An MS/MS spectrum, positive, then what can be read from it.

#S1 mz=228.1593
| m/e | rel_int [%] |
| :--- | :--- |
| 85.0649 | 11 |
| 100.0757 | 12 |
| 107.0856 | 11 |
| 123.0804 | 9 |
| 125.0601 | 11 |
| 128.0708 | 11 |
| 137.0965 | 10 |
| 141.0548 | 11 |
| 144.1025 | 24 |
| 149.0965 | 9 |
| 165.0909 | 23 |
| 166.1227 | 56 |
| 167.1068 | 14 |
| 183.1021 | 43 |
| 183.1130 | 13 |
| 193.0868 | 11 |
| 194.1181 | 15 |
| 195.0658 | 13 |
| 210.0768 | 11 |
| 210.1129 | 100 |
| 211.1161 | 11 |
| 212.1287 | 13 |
Best ion formula, uncertain: C12H22NO3+. Retention 1.6 min.
Assigned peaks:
  85.0649 = C5H9O+
  100.0757 = C5H10NO+
  107.0856 = C8H11+
  123.0804 = C8H11O+
  125.0601 = C7H9O2+
  128.0708 = C6H10NO2+
  137.0965 = C9H13O+ loss of C3H9NO2
  141.0548 = C7H9O3+ loss of C5H13N
  144.1025 = C7H14NO2+ loss of C5H8O
  149.0965 = C10H13O+ loss of C2H9NO2
  165.0909 = C10H13O2+ loss of C2H9NO
  166.1227 = C10H16NO+ loss of C2H6O2
  167.1068 = C10H15O2+ loss of C2H7NO
  183.1021 = C10H15O3+ loss of C2H7N
  194.1181 = C11H16NO2+ loss of CH6O
  212.1287 = C11H18NO3+ loss of CH4

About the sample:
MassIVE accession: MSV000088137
